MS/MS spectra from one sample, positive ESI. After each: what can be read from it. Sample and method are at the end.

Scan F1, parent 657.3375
# > 20 %
105.032 [C7H5O+]	269.190 [C19H25O+]	279.174 [C20H23O+]	297.185 [C20H25O2+]	315.194	357.204	375.215
# 5–20 %
107.047 [C7H7O+]	109.102 [C8H13+]	126.051	135.117 [C10H15+]	175.073 [C6H11N2O4+]	179.105 [C11H15O2+]	189.127 [C13H17O+]	235.132 [C14H19O3+]	241.158 [C17H21O+]	241.200	251.177	253.147	298.182 [C19H24NO2+]	339.192	417.233
Identity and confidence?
Best ion formula, uncertain: C35H49N2O10+. Another ion of the same compound would help confirm this. RT = 245 s

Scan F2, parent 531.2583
# > 20 %
253.195 [C19H25+]	271.205 [C19H27O+]	281.191 [C20H25O+]	299.199 [C20H27O2+]	300.200	315.196 [C20H27O3+]	317.209 [C20H29O3+]	383.221 [C24H31O4+ (loss of C5H8O5)]
# 5–20 %
107.048 [C7H7O+]	109.102 [C8H13+]	135.117 [C10H15+]	137.095 [C9H13O+]	161.133 [C12H17+]	175.147 [C13H19+]	219.135 [C14H19O2+]	263.177 [C20H23+]	272.206	280.153	282.194	297.183 [C20H25O2+]	411.217 [C25H31O5+ (loss of C4H8O4)]	471.240 [C27H35O7+ (loss of C2H4O2)]
Identity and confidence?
Best ion formula, uncertain: C29H39O9+. RT = 235 s

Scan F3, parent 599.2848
# > 20 %
105.033 [C7H5O+]	269.190 [C19H25O+]	279.173 [C20H23O+]	297.184 [C20H25O2+]	315.194 [C20H27O3+]	357.205 [C22H29O4+]	375.214 [C22H31O5+]	599.281 [C33H43O10+ precursor]
# 5–20 %
107.049 [C7H7O+]	109.100 [C8H13+]	135.116 [C10H15+]	161.096 [C11H13O+]	173.131 [C13H17+]	175.075 [C11H11O2+]	191.143 [C13H19O+]	207.138 [C13H19O2+]	241.158 [C17H21O+]	251.181 [C19H23+]	280.178	298.186	316.197	358.206
Best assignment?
Ion C33H43O10+, likely [M+H]+ of C33H42O10; structure open. RT = 227 s

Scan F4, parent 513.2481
# > 20 %
83.049 [C5H7O+]	161.098	253.194 [C19H25+]	267.173 [C19H23O+]	281.188 [C20H25O+]	295.171	299.199 [C20H27O2+]	313.181	315.193 [C20H27O3+ (loss of C9H10O5)]
# 5–20 %
109.098	161.131 [C12H17+]	173.135	187.109 [C13H15O+]	211.116 [C8H19O6+]	225.166 [C17H21+]	254.202	271.202 [C19H27O+]	277.155 [C20H21O+]	282.193	300.203	341.210 [C22H29O3+ (loss of C7H8O5)]	393.204 [C25H29O4+ (loss of C4H8O4)]
Best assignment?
Best ion formula, uncertain: C29H37O8+. RT = 238 s.
Chance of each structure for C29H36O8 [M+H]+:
- C=C1C(OC(=O)c2ccco2)CCC2(C)CC(OC(C)=O)C3=C(C)C(=O)CC(C(OC(C)=O)C12)C3(C)C 14%
- none of these 86%

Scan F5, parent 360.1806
# > 20 %
163.075 [C10H11O2+ (loss of C10H15NO3)]
# 5–20 %
105.033 [C7H5O+]	164.078
What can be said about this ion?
Tentatively Di(propylene glycol) dibenzoate, CC(COCC(C)OC(=O)c1ccccc1)OC(=O)c1ccccc1 (C20H22O5, [M+NH4]+). Likely class: Benzene and substituted derivatives. RT = 225 s.
Chance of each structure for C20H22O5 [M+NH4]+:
- Di(propylene glycol) dibenzoate, CC(COCC(C)OC(=O)c1ccccc1)OC(=O)c1ccccc1 63%
- 2-(2-benzoyloxypropoxy)propyl benzoate, CC(COC(=O)c1ccccc1)OCC(C)OC(=O)c1ccccc1 14%
- 2-(1-benzoyloxypropan-2-yloxy)propyl benzoate, CC(COC(=O)c1ccccc1)OC(C)COC(=O)c1ccccc1 6%
- 3-(3-benzoyloxypropoxy)propyl benzoate, O=C(OCCCOCCCOC(=O)c1ccccc1)c1ccccc1 4%
- none of these 13%

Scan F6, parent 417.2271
# > 20 %
241.161 [C17H21O+ (loss of C7H12O5)]	269.190 [C19H25O+ (loss of C5H8O5)]	279.173 [C20H23O+ (loss of C4H10O5)]	297.184 [C20H25O2+ (loss of C4H8O4)]	315.195 [C20H27O3+ (loss of C4H6O3)]	357.203 [C22H29O4+ (loss of C2H4O2)]	375.223
# 5–20 %
107.049 [C7H7O+]	121.101 [C9H13+]	135.116 [C10H15+]	149.059 [C9H9O2+]	171.118 [C13H15+]	174.139	187.075 [C12H11O2+]	191.145	211.113 [C15H15O+]	227.107 [C15H15O2+ (loss of C9H18O4)]	227.127 [C12H19O4+ (loss of C12H14O2)]	253.145 [C14H21O4+ (loss of C10H12O2)]	253.193 [C19H25+ (loss of C5H8O6)]	298.188	358.202
What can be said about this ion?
Best ion formula, uncertain: C24H33O6+. RT = 247 s

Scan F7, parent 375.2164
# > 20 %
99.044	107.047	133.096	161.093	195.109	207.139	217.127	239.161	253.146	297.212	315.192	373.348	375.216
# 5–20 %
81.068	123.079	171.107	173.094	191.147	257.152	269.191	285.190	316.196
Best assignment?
Composition C22H31O5+; not identified further. A better scan would help confirm this. Some main peaks are unassigned, so the spectrum may be mixed. RT = 250 s

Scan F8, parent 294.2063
# > 20 %
161.096 [C11H13O+ (loss of C6H15NO2)]	203.106	221.116 [C13H17O3+ (loss of C4H11N)]	277.179 [C17H25O3+ (loss of NH3)]
# 5–20 %
162.100	204.111	237.111	238.144 [C13H20NO3+ (loss of C4H8)]
# ≤ 5 %
175.113 [C12H15O+ (loss of C5H13NO2)]	235.168 [C15H23O2+ (loss of C2H5NO)]	238.120
What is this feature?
Ion C17H28NO3+, likely [M+NH4]+ of C17H24O3; structure open. RT = 221 s

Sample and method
Organism or sample type: Euphorbia weberbaueri
Instrument: Maxis II q-TOF
Study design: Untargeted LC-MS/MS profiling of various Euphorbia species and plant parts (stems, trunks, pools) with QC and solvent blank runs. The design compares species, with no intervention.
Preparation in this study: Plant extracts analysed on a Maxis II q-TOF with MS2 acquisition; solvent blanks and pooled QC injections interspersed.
Title: Various plant parts
